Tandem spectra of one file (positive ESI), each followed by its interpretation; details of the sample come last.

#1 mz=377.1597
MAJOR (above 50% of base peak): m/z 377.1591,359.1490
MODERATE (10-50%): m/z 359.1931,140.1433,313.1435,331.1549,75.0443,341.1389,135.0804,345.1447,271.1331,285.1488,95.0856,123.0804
Likely formula C20H24O7 ([M+H]+, ion C20H25O7+). (p = 0.85). tR 341 s.
Ranked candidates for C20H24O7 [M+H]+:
  Ailanthone, C=C1C(O)C2(O)OCC34C(CC5C(C)=CC(=O)C(O)C5(C)C23)OC(=O)CC14 (22%)
  Shinjudilactone, CC1=CC(=O)C(O)C2(C)C1CC1OC(=O)CC3C(C)C4(O)C(=O)OCC13C42 (8%)
  C=C(C)C1CC2OC(O)(C(=C)CC(=O)C=C(C)CC3OC(=O)C24OC34)C1O (3%)
  CC1CC23OC(=O)C4C5(O)OC(C)(CC5C)C(=O)C5=CC2C(O)C1(C)OC543 (3%)
  none of these (64%)
Peak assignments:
  377.1591 C20H25O7+ precursor
  359.1490 C20H23O6+
  341.1389 C20H21O5+
  313.1435 C19H21O4+
  285.1488 C18H21O3+
  271.1331 C17H19O3+
  95.0856 C7H11+
  75.0443 C3H7O2+

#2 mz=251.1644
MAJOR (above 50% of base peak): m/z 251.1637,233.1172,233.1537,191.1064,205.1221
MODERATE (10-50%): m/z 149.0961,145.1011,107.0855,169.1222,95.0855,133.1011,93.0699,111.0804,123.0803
Likely formula C15H22O3 ([M+H]+, ion C15H23O3+). (p = 0.79). tR 387 s.
Peak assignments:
  251.1637 C15H23O3+ precursor
  233.1537 C15H21O2+
  205.1221 C13H17O2+
  191.1064 C12H15O2+
  169.1222 C10H17O2+
  149.0961 C10H13O+
  145.1011 C11H13+
  133.1011 C10H13+
  111.0804 C7H11O+
  107.0855 C8H11+
  95.0855 C7H11+
  93.0699 C7H9+

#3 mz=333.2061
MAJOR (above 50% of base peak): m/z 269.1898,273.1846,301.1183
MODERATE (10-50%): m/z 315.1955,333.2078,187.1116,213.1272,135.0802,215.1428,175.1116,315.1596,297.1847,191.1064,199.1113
Likely formula C20H28O4 ([M+H]+, ion C20H29O4+). (p = 0.77). tR 386 s.
Peak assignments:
  333.2078 C20H29O4+ precursor
  315.1955 C20H27O3+
  297.1847 C20H25O2+
  273.1846 C18H25O2+
  269.1898 C19H25O+
  215.1428 C15H19O+
  213.1272 C15H17O+
  199.1113 C14H15O+
  191.1064 C12H15O2+
  187.1116 C13H15O+
  175.1116 C12H15O+

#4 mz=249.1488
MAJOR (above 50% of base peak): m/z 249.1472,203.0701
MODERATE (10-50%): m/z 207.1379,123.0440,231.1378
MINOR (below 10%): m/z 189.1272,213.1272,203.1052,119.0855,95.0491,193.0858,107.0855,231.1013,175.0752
Likely formula C15H20O3 ([M+H]+, ion C15H21O3+). (p = 0.77). tR 402 s.
Peak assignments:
  249.1472 C15H21O3+ precursor
  231.1378 C15H19O2+
  213.1272 C15H17O+
  207.1379 C13H19O2+
  193.0858 C11H13O3+
  189.1272 C13H17O+
  175.0752 C11H11O2+
  123.0440 C7H7O2+
  119.0855 C9H11+
  107.0855 C8H11+
  95.0491 C6H7O+

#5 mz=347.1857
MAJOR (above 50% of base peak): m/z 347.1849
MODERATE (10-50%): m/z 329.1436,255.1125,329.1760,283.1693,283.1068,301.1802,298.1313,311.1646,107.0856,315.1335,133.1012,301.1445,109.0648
Ion formula C20H27O5+; adduct and structure open. (p = 0.99). tR 413 s.
Peak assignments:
  347.1849 C20H27O5+ precursor
  311.1646 C20H23O3+
  301.1802 C19H25O3+
  283.1693 C19H23O2+
  133.1012 C10H13+
  109.0648 C7H9O+
  107.0856 C8H11+

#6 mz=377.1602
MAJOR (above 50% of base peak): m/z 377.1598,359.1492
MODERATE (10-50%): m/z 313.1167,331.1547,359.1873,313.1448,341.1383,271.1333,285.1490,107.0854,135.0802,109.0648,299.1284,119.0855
Tentative composition C20H25O7+. Class: Prenol lipids. (p = 0.87). tR 361 s.
Ranked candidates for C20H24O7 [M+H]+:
  Ailanthone, C=C1C(O)C2(O)OCC34C(CC5C(C)=CC(=O)C(O)C5(C)C23)OC(=O)CC14 (34%)
  none of these (66%)
Peak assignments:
  377.1598 C20H25O7+ precursor
  359.1492 C20H23O6+
  341.1383 C20H21O5+
  331.1547 C19H23O5+
  299.1284 C18H19O4+
  285.1490 C18H21O3+
  271.1333 C17H19O3+
  119.0855 C9H11+
  109.0648 C7H9O+
  107.0854 C8H11+

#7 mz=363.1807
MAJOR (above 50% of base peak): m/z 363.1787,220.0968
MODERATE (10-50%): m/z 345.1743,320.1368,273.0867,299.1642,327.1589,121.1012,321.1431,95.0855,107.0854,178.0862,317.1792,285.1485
Likely formula C20H26O6 ([M+H]+, ion C20H27O6+). (p = 0.78). tR 402 s.
Ranked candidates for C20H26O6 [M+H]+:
  Nodosin, C=C1C(=O)C23CC1CC(O)C2C12COC(O)C1C(C)(C)CCC2OC3=O (16%)
  none of these (84%)
Peak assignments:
  363.1787 C20H27O6+ precursor
  327.1589 C20H23O4+
  299.1642 C19H23O3+
  285.1485 C18H21O3+
  107.0854 C8H11+
  95.0855 C7H11+

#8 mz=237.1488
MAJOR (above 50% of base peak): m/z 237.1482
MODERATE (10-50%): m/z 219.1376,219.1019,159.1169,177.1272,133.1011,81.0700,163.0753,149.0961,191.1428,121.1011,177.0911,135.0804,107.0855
Likely formula C14H20O3 ([M+H]+, ion C14H21O3+). (p = 0.88). tR 405 s.
Peak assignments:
  237.1482 C14H21O3+ precursor
  219.1376 C14H19O2+
  191.1428 C13H19O+
  177.1272 C12H17O+
  177.0911 C11H13O2+
  163.0753 C10H11O2+
  159.1169 C12H15+
  149.0961 C10H13O+
  133.1011 C10H13+
  107.0855 C8H11+
  81.0700 C6H9+

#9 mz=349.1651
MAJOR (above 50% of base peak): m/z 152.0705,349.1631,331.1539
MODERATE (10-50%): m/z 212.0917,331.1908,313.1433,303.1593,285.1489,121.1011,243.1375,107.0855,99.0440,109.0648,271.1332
Ion formula C19H25O6+; adduct and structure open. (p = 1.00). tR 391 s.
Ranked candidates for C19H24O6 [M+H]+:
  Abyssomicin I, CC1CCC(=O)C2=C3OC4(C)C(C)CC3(OC2=O)C(C=CC1O)C4O (14%)
  Abybetaomicin H, CC1CC(C)C(=O)C2=C3OC4C(C)CC3(OC2=O)C(CCC1=O)C4O (8%)
  none of these (78%)
Peak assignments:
  349.1631 C19H25O6+ precursor
  331.1539 C19H23O5+
  313.1433 C19H21O4+
  303.1593 C18H23O4+
  285.1489 C18H21O3+
  271.1332 C17H19O3+
  243.1375 C16H19O2+
  109.0648 C7H9O+
  107.0855 C8H11+
  99.0440 C5H7O2+

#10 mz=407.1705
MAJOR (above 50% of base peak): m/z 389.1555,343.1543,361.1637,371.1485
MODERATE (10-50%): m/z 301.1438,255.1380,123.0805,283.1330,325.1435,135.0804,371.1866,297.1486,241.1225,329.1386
Likely formula C21H26O8 ([M+H]+, ion C21H27O8+). (p = 0.83). tR 343 s.
Peak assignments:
  371.1485 C21H23O6+
  361.1637 C20H25O6+
  343.1543 C20H23O5+
  329.1386 C19H21O5+
  325.1435 C20H21O4+
  301.1438 C18H21O4+
  297.1486 C19H21O3+
  283.1330 C18H19O3+
  255.1380 C17H19O2+
  241.1225 C16H17O2+

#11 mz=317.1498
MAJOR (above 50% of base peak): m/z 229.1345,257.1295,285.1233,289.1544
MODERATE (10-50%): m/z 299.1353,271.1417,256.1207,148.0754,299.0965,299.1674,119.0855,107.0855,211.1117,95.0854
Mass differences fit CO to 289.1544, CH4O to 285.1233, C2H4O2 to 257.1295. Fragments with one fitting formula: 119.0855 C9H11+, 107.0855 C8H11+, 95.0854 C7H11+. tR 360 s.

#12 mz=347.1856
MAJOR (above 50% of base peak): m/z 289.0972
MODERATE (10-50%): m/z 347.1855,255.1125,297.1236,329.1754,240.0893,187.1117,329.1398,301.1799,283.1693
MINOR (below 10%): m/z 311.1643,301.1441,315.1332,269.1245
Ion formula C20H27O5+; adduct and structure open. Some main peaks are unassigned, so the spectrum may be mixed. tR 404 s.

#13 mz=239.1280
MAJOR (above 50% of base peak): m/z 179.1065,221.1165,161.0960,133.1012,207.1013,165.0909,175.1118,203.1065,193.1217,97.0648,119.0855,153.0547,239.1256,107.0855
Likely formula C13H18O4 ([M+H]+, ion C13H19O4+). (p = 0.81). tR 345 s.
Peak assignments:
  239.1256 C13H19O4+ precursor
  221.1165 C13H17O3+
  207.1013 C12H15O3+
  203.1065 C13H15O2+
  193.1217 C12H17O2+
  179.1065 C11H15O2+
  175.1118 C12H15O+
  165.0909 C10H13O2+
  161.0960 C11H13O+
  153.0547 C8H9O3+
  133.1012 C10H13+
  119.0855 C9H11+
  107.0855 C8H11+
  97.0648 C6H9O+

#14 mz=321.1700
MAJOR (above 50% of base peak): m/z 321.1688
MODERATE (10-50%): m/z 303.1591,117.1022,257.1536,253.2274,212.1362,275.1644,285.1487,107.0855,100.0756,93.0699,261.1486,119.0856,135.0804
Tentative composition C18H25O5+. (p = 0.80). tR 402 s.
Peak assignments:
  321.1688 C18H25O5+ precursor
  303.1591 C18H23O4+
  285.1487 C18H21O3+
  275.1644 C17H23O3+
  261.1486 C16H21O3+
  257.1536 C17H21O2+
  119.0856 C9H11+
  107.0855 C8H11+
  93.0699 C7H9+

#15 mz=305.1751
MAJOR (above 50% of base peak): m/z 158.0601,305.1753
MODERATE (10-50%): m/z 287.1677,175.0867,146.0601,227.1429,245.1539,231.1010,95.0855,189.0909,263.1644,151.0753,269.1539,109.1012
Ion formula C18H25O4+; adduct and structure open. This scan alone may not settle the call. tR 414 s.

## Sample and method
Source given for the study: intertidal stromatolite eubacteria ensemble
Mass spectrometer: Q Exactive
Extract: methanol (100%)
Method: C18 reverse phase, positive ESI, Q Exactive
Site: S6
Setting: stromatolite barrage pool
Material: pool water (dissolved organic matter)
Project: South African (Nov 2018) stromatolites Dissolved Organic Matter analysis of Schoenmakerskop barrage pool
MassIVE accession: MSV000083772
